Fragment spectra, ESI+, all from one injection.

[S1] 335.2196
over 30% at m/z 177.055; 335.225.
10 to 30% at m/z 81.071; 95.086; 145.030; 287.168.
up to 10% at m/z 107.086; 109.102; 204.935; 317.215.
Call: Candidate ion formulas, none certain: C20H31O4+, score 0.15. Small ions: 109.102 C8H13+, 107.086 C8H11+, 95.086 C7H11+, 81.071 C6H9+. RT = 4.4 min

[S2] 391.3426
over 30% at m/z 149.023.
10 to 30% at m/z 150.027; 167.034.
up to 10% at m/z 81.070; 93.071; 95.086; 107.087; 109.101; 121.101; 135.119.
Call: Small ions: 109.101 C8H13+, 95.086 C7H11+, 81.070 C6H9+. RT = 4.3 min

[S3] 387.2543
over 30% at m/z 95.086; 105.070.
10 to 30% at m/z 81.071; 93.071; 107.086; 119.087; 121.103; 135.118; 371.226; 387.260.
Call: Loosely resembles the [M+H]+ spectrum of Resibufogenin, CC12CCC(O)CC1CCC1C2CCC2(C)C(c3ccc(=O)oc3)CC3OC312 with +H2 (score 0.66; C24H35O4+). Small ions: 121.103 C9H13+, 119.087 C9H11+, 107.086 C8H11+, 105.070 C8H9+, 95.086 C7H11+, 93.071 C7H9+, 81.071 C6H9+. RT = 4.2 min

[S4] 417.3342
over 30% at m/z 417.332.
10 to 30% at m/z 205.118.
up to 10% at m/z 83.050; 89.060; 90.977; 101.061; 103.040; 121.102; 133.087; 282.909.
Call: Small ions: 121.102 C9H13+, 101.061 C5H9O2+, 89.060 C4H9O2+, 83.050 C5H7O+. Possible markers: 89.060 (polyethylene glycol unit). RT = 4.4 min

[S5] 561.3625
over 30% at m/z 561.362 [C27H54NaO10+ precursor].
up to 10% at m/z 185.134 [C14H17+]; 527.276.
Call: C27H54NaO10+; most likely C27H54O10 as [M+Na]+. No structure assigned. Another ion of the same compound would help confirm this. RT = 4.3 min

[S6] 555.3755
over 30% at m/z 131.070 [C6H11O3+].
10 to 30% at m/z 103.075 [C5H11O2+]; 117.091 [C6H13O2+].
up to 10% at m/z 115.075 [C6H11O2+]; 132.075; 175.135; 189.115; 447.355.
Call: C27H55O11+; most likely C27H54O11 as [M+H]+. No structure assigned. RT = 4.2 min.
Structure candidates for C27H54O11 [M+H]+, most likely first: CC(O)COC(C)COC(C)COC(C)COC(C)COC(C)COC(C)COC(C)COC(C)C(=O)O (in silico) (14%) | CC(O)COC(C)COC(C)COC(C)C(=O)OC(C)COC(C)COC(C)COC(C)COC(C)CO (8%) | CC(O)COC(C)COC(C)COC(C)COC(C)COC(C)COC(C)COC(C)COCCC(=O)O (7%) | not listed (71%)

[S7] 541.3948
over 30% at m/z 117.091 [C6H13O2+].
10 to 30% at m/z 115.075 [C6H11O2+]; 175.133 [C9H19O3+]; 447.347.
up to 10% at m/z 99.081 [C6H11O+]; 101.096; 118.094; 176.139; 233.175 [C12H25O4+]; 448.351.
Call: Tentatively PPG (9), CC(O)COC(C)COC(C)COC(C)COC(C)COC(C)COC(C)COC(C)COC(C)CO (C27H56O10, [M+H]+). Class: Organooxygen compounds. RT = 4.2 min.
Structure candidates for C27H56O10 [M+H]+, most likely first: PPG (9), CC(O)COC(C)COC(C)COC(C)COC(C)COC(C)COC(C)COC(C)COC(C)CO (67%) | not listed (33%)

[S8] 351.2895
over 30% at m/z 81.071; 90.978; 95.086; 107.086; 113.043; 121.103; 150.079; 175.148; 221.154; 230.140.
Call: Ion formula C22H39O3+; adduct and structure open. This scan alone may not settle the call. RT = 4.3 min

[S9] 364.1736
over 30% at m/z 364.173 [C17H27NNaO6+ precursor].
10 to 30% at m/z 162.128 [C11H16N+]; 304.151 [C15H23NNaO4+ (loss of C2H4O2)].
up to 10% at m/z 81.071 [C6H9+]; 121.102 [C9H13+]; 135.082 [C9H11O+]; 145.103; 147.045 [C9H7O2+]; 301.185; 305.161.
Call: Tentative composition C17H27NNaO6+. This scan alone may not settle the call. RT = 4.2 min

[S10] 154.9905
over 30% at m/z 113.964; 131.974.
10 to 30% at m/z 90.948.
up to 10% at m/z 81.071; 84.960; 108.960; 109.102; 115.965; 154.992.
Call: Likely inorganic or metal-containing ion. RT = 4.2 min

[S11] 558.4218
over 30% at m/z 117.091 [C6H13O2+]; 175.133 [C9H19O3+].
10 to 30% at m/z 233.175 [C12H25O4+].
up to 10% at m/z 99.080; 101.096; 115.075 [C6H11O2+]; 118.094; 176.136; 291.216; 447.347.
Call: Tentatively PPG (9), CC(O)COC(C)COC(C)COC(C)COC(C)COC(C)COC(C)COC(C)COC(C)CO (C27H56O10, [M+NH4]+). Class: Organooxygen compounds. RT = 4.1 min.
Structure candidates for C27H56O10 [M+NH4]+, most likely first: PPG (9), CC(O)COC(C)COC(C)COC(C)COC(C)COC(C)COC(C)COC(C)COC(C)CO (67%) | not listed (33%)

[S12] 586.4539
over 30% at m/z 117.091 [C6H13O2+]; 175.133 [C9H19O3+].
10 to 30% at m/z 103.076 [C5H11O2+]; 115.077 [C6H11O2+]; 140.070; 233.179; 447.348.
up to 10% at m/z 101.061 [C5H9O2+]; 118.095; 221.193.
Call: C29H64NO10+; most likely C29H60O10 as [M+NH4]+. No structure assigned. Class: Organooxygen compounds. This scan alone may not settle the call. RT = 4.1 min.
Structure candidates for C29H60O10 [M+NH4]+, most likely first: CCOCC(C)OCC(C)OCC(C)OCC(C)OCC(C)OCC(C)OCC(C)OCC(C)OCC(C)O (28%) | CCOC(C)COC(C)COC(C)COC(C)COC(C)COC(C)COC(C)COC(C)COC(C)CO (22%) | not listed (50%)

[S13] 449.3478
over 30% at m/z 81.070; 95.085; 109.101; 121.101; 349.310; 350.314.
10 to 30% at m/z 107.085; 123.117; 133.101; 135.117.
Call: Candidate ion formulas, none certain: C24H49O7+, score 0.39. Small ions: 135.117 C10H15+, 133.101 C10H13+, 123.117 C9H15+, 121.101 C9H13+, 109.101 C8H13+, 107.085 C8H11+, 95.085 C7H11+, 81.070 C6H9+. RT = 4.2 min

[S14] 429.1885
over 30% at m/z 105.070 [C8H9+]; 133.065 [C9H9O+].
10 to 30% at m/z 119.086 [C9H11+]; 121.065 [C8H9O+]; 134.068.
up to 10% at m/z 93.070 [C7H9+]; 106.073; 111.045 [C6H7O2+]; 129.055 [C6H9O3+]; 147.067.
Call: Tentative composition C24H29O7+. RT = 4.4 min

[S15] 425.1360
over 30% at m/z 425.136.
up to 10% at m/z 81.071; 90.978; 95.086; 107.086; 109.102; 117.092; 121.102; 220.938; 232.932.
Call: Tentative composition C20H27KNaO6+. Another ion of the same compound would help confirm this. RT = 4.4 min

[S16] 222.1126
over 30% at m/z 149.023 [C8H5O3+ (loss of C4H11N)].
10 to 30% at m/z 113.964; 119.051; 141.959; 155.975; 159.969; 177.055 [C10H9O3+ (loss of C2H7N)]; 177.957; 200.972; 222.112 [C12H16NO3+ precursor].
Call: Ion formula C12H16NO3+; adduct and structure open. This scan alone may not settle the call. RT = 4.4 min

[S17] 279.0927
over 30% at m/z 219.057 [C11H11N2OS+ (loss of CH4N2O)]; 279.093 [C12H15N4O2S+ precursor].
up to 10% at m/z 80.948; 81.071 [C6H9+ (loss of C6H6N4O2S)]; 91.055 [C7H7+ (loss of C5H8N4O2S)]; 95.086 [C7H11+ (loss of C5H4N4O2S)]; 105.071 [C8H9+ (loss of C4H6N4O2S)]; 117.071 [C9H9+ (loss of C3H6N4O2S)]; 149.025; 220.063.
Call: Tentative composition C12H15N4O2S+. Class: Quinolines and derivatives. RT = 4.1 min.
Structure candidates for C12H11N3O2S [M+NH4]+, most likely first: O=C1CCc2cc(C3=NNC(=O)SC3)ccc2N1 (30%) | not listed (70%)

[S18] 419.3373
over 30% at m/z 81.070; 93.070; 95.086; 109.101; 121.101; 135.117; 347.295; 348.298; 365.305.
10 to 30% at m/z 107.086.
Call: Candidate ion formulas, none certain: C23H47O6+, score 0.44. Neutral losses: 3 H2O to 365.305. Small ions: 135.117 C10H15+, 121.101 C9H13+, 109.101 C8H13+, 107.086 C8H11+, 95.086 C7H11+, 93.070 C7H9+, 81.070 C6H9+. RT = 4.5 min

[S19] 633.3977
over 30% at m/z 471.347 [C30H47O4+ (loss of C6H10O5)]; 472.351.
10 to 30% at m/z 115.077 [C6H11O2+]; 563.386.
up to 10% at m/z 107.086 [C8H11+]; 119.087; 135.118 [C10H15+]; 175.150; 189.166; 235.172.
Call: Tentative composition C36H57O9+. RT = 4.4 min

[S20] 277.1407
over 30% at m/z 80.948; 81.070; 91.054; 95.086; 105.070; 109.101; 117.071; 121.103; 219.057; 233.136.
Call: Small ions: 109.101 C8H13+, 105.070 C8H9+, 95.086 C7H11+, 91.054 C7H7+, 81.070 C6H9+. Possible markers: 91.054 (benzyl or tropylium). RT = 4.2 min

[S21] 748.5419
over 30% at m/z 89.060 [C4H9O2+]; 133.086 [C6H13O3+].
10 to 30% at m/z 191.128 [C9H19O4+].
up to 10% at m/z 87.045 [C4H7O2+]; 103.076; 117.092 [C6H13O2+]; 134.089; 249.173; 409.170.
Call: Tentative composition C36H78NO14+. Class: Organooxygen compounds. RT = 4.5 min

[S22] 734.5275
over 30% at m/z 89.060 [C4H9O2+]; 177.112 [C8H17O4+].
10 to 30% at m/z 133.086 [C6H13O3+].
up to 10% at m/z 87.045 [C4H7O2+]; 90.063; 117.092 [C6H13O2+]; 131.071 [C6H11O3+]; 178.117; 184.076 [C12H10NO+]; 235.157.
Call: C35H76NO14+; most likely C35H72O14 as [M+NH4]+. No structure assigned. RT = 4.2 min.
Structure candidates for C35H72O14 [M+NH4]+, most likely first: CC(CO)OCC(C)OCC(C)OCC(C)OCC(C)OCC(C)OCC(C)OCC(C)OCC(C)OCCOCCOCCOCCO (in silico) (14%) | CCCCCCCCCOCCOCCOCCOCCOCCOCCOCCOCCOCCOCCOCCOCCOCCO (5%) | not listed (81%)

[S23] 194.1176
over 30% at m/z 135.044 [C8H7O2+ (loss of C3H9N)]; 194.118 [C11H16NO2+ precursor].
10 to 30% at m/z 113.964; 178.050.
up to 10% at m/z 93.070; 107.049 [C7H7O+ (loss of C4H9NO)]; 131.974; 136.048; 149.961; 150.055 [C8H8NO2+ (loss of C3H8)].
Call: C11H16NO2+; most likely C11H15NO2 as [M+H]+. No structure assigned. RT = 4.4 min

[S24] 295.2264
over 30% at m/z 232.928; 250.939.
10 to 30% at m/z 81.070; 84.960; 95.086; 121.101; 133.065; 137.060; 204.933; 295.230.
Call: Tentative composition C18H31O3+. Much of the strong signal is not assigned to this ion. RT = 4.4 min

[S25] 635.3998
over 30% at m/z 563.377; 635.399 [C30H60NaO12+ precursor].
10 to 30% at m/z 564.380.
up to 10% at m/z 565.394 [C29H57O10+ (loss of CH3NaO2)].
Call: C30H60NaO12+; most likely C30H60O12 as [M+Na]+. No structure assigned. Another ion of the same compound would help confirm this. RT = 4.5 min

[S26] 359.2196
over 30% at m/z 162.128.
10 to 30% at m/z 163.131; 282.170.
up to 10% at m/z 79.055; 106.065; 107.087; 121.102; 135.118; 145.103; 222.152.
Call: Ion formula C20H32NaO4+; adduct and structure open. Another ion of the same compound would help confirm this. Much of the strong signal is not assigned to this ion. RT = 4.2 min

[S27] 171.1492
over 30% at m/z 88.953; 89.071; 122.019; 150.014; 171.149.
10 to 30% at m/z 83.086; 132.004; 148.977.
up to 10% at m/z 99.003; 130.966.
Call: Tentative composition C9H19N2O+. This spectrum alone may not be enough to confirm it. Much of the strong signal is not assigned to this ion. RT = 4.5 min

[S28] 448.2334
over 30% at m/z 105.070 [C8H9+]; 133.065 [C9H9O+]; 409.162.
10 to 30% at m/z 121.065 [C8H9O+]; 134.070.
up to 10% at m/z 89.060; 93.071 [C7H9+]; 106.073; 129.056 [C6H9O3+]; 133.087.
Call: C24H34NO7+; most likely C24H30O7 as [M+NH4]+. No structure assigned. This scan alone may not settle the call. RT = 4.5 min

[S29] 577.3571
over 30% at m/z 505.335; 577.356 [C27H54NaO11+ precursor].
10 to 30% at m/z 506.338.
up to 10% at m/z 505.265 [C22H42NaO11+ (loss of C5H12)]; 507.350 [C26H51O9+ (loss of CH3NaO2)].
Call: Tentative composition C27H54NaO11+. This scan alone may not settle the call. RT = 4.2 min.
Structure candidates for C27H54O11 [M+Na]+, most likely first: CCCCCCCCOCCOCCOCCOCCOCCOCCOCCOCCOCCC(=O)O (32%) | not listed (68%)

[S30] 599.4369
over 30% at m/z 117.091 [C6H13O2+].
10 to 30% at m/z 115.075 [C6H11O2+]; 175.133 [C9H19O3+]; 447.347.
up to 10% at m/z 99.080 [C6H11O+]; 101.096; 118.094; 176.136; 233.175 [C12H25O4+]; 448.353.
Call: Tentatively PPG (10), CC(O)COC(C)COC(C)COC(C)COC(C)COC(C)COC(C)COC(C)COC(C)COC(C)CO (C30H62O11, [M+H]+). Class: Organooxygen compounds. RT = 4.4 min.
Structure candidates for C30H62O11 [M+H]+, most likely first: PPG (10), CC(O)COC(C)COC(C)COC(C)COC(C)COC(C)COC(C)COC(C)COC(C)COC(C)CO (51%) | CC(O)COC(C)COC(C)COC(C)COC(C)COCC(C)OCC(C)OCC(C)OCC(C)OCC(C)O (9%) | not listed (40%)

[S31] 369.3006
over 30% at m/z 81.070 [C6H9+]; 95.085 [C7H11+]; 121.103; 124.087; 333.278 [C22H37O2+ (loss of 2 H2O)]; 351.289 [C22H39O3+ (loss of H2O)].
10 to 30% at m/z 93.071 [C7H9+]; 107.085 [C8H11+]; 109.101 [C8H13+]; 135.118.
Call: Ion formula C22H41O4+; adduct and structure open. RT = 4.3 min

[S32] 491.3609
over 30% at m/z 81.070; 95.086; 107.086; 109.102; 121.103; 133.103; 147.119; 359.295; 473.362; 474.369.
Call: Small ions: 109.102 C8H13+, 107.086 C8H11+, 95.086 C7H11+, 81.070 C6H9+. RT = 4.4 min

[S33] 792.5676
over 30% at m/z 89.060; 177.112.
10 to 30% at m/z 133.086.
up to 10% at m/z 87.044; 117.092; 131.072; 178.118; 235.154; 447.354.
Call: Small ions: 89.060 C4H9O2+, 87.044 C4H7O2+. Possible markers: 89.060 (polyethylene glycol unit). RT = 4.5 min

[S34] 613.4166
over 30% at m/z 131.070 [C6H11O3+].
10 to 30% at m/z 103.075 [C5H11O2+]; 117.091 [C6H13O2+].
up to 10% at m/z 85.066; 115.077 [C6H11O2+]; 132.074; 140.068; 175.135; 189.115; 447.347 [C28H47O4+ (loss of C2H14O8)].
Call: C30H61O12+; most likely C30H60O12 as [M+H]+. No structure assigned. RT = 4.5 min.
Structure candidates for C30H60O12 [M+H]+, most likely first: CC(O)COC(C)COC(C)COC(C)COC(C)COC(C)COC(C)COC(C)COC(C)COC(C)C(=O)O (in silico) (14%) | CC(O)COC(C)COC(C)COC(C)COC(C)COC(C)COC(C)COC(C)COC(C)COCCC(=O)O (12%) | not listed (74%)

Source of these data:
Source: Zea mays with Bacillus subtilis
Mass spectrometer: Q-Exactive
Preparation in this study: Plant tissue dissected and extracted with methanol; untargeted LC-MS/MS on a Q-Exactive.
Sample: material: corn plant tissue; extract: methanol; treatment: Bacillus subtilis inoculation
Title: Corn-Bacillus Interaction V
